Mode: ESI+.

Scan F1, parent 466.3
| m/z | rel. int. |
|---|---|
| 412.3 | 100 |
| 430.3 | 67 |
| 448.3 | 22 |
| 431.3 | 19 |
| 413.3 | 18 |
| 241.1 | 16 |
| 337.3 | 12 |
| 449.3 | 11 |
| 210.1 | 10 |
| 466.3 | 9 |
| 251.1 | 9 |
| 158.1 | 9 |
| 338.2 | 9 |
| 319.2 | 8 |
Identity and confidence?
Best ion formula, uncertain: C26H44NO6+. This scan alone may not settle the call. Retention 3.1 min.

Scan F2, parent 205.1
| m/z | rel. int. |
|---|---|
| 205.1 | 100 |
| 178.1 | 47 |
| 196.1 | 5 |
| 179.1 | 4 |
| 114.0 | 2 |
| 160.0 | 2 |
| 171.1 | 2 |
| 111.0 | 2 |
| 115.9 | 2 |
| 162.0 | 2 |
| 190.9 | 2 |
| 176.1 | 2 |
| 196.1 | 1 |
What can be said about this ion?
Best ion formula, uncertain: C10H18N2NaO+. This scan alone may not settle the call. Retention 3.1 min.

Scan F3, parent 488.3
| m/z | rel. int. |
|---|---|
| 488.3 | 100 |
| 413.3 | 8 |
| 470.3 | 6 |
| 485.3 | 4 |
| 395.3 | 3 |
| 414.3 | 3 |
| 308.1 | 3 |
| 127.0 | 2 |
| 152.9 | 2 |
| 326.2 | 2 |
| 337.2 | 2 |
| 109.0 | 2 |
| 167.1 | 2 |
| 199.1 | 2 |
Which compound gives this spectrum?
Best ion formula, uncertain: C26H43NNaO6+. This scan alone may not settle the call. Retention 3.3 min.

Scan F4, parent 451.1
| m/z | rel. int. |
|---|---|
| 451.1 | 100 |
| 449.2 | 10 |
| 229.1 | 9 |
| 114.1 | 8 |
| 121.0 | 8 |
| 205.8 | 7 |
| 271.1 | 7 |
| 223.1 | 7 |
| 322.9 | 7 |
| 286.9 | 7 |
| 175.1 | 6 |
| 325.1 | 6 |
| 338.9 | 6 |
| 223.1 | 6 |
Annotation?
Best ion formula, uncertain: C22H20NaO9+. Another ion of the same compound would help confirm this. Retention 4.4 min.

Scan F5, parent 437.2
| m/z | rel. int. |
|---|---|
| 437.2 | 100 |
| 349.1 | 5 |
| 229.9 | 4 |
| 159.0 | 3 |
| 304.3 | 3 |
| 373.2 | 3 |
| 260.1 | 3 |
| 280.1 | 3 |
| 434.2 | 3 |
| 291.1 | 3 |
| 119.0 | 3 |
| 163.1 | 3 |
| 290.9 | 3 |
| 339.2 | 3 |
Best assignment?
Best ion formula, uncertain: C24H30NaO6+. Another ion of the same compound would help confirm this. Retention 4.4 min.

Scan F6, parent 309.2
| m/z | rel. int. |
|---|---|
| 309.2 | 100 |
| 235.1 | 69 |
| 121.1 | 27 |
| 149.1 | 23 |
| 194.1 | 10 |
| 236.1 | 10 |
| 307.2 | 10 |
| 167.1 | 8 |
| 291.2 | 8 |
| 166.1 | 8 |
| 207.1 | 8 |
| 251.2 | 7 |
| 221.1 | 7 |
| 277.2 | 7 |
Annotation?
Ion C16H30NaO4+, likely [M+Na]+ of C16H30O4; structure open. This scan alone may not settle the call. Retention 5.6 min.

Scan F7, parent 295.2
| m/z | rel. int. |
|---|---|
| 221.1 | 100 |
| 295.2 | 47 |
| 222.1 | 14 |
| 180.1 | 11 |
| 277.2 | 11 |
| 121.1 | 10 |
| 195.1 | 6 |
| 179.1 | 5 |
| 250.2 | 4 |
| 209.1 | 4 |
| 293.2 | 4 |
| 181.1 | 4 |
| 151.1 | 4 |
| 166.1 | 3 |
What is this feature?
Best ion formula, uncertain: C17H27O4+. This scan alone may not settle the call. Retention 6.2 min.

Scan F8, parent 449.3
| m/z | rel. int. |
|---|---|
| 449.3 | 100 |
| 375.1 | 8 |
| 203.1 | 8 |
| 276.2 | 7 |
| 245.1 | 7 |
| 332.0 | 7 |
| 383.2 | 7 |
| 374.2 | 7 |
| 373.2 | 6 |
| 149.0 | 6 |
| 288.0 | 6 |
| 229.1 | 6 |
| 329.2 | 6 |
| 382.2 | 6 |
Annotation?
Best ion formula, uncertain: C24H42NaO6+. Another ion of the same compound would help confirm this. Retention 6.2 min.

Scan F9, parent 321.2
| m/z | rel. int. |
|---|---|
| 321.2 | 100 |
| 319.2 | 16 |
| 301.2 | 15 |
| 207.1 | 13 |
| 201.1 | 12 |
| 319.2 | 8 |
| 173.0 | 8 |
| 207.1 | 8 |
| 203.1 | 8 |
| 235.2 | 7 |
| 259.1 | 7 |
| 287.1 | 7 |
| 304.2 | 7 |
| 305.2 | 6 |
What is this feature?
Best ion formula, uncertain: C20H33O3+. This scan alone may not settle the call. Retention 6.5 min.

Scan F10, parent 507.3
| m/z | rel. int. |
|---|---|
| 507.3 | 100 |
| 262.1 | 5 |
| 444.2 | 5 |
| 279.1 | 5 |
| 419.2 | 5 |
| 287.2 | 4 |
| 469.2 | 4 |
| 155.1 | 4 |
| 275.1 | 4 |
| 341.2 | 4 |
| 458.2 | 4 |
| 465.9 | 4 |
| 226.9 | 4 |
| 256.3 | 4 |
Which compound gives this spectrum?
Best ion formula, uncertain: C27H48NaO7+. Another ion of the same compound would help confirm this. Retention 6.9 min.

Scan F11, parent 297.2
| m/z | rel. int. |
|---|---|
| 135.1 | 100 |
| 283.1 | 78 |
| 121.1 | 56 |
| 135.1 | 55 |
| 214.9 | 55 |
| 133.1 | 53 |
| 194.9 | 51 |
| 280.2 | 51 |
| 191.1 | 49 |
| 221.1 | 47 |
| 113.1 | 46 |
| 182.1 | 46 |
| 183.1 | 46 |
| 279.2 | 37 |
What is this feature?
Best ion formula, uncertain: C18H33O3+. Retention 7.3 min.

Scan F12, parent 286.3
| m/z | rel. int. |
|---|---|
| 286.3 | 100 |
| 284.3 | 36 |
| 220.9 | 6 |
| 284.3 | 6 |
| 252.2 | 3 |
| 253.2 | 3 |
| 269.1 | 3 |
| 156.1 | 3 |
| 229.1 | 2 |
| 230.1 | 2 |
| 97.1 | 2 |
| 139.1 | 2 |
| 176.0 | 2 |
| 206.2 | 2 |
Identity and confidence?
Best ion formula, uncertain: C18H40NO+. This scan alone may not settle the call. Retention 7.4 min.

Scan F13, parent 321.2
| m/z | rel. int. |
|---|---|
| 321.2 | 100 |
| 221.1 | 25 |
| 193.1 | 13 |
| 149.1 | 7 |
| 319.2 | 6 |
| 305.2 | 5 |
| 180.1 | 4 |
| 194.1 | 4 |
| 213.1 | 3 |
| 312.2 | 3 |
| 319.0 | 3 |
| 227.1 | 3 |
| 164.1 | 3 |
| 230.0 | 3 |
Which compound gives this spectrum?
Best ion formula, uncertain: C20H33O3+. This scan alone may not settle the call. Retention 7.5 min.

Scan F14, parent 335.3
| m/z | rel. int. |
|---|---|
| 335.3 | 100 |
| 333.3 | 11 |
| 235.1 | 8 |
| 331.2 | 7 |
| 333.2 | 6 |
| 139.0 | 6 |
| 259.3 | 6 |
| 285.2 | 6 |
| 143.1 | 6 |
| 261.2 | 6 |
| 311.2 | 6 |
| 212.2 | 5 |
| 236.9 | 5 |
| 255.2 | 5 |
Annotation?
Best ion formula, uncertain: C21H35O3+. This scan alone may not settle the call. Retention 8.0 min.

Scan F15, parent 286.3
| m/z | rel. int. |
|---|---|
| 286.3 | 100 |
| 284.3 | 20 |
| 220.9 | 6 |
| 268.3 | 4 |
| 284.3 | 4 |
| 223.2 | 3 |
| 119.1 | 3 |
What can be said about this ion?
Composition C18H40NO+; not identified further. This scan alone may not settle the call. Retention 8.8 min.

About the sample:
Source: Cyanobacteria
Instrument: maXis
Preparation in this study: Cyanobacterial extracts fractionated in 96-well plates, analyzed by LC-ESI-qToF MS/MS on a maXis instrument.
Method: LC-ESI-qToF MS/MS, maXis
Dataset: Cyanobacteria
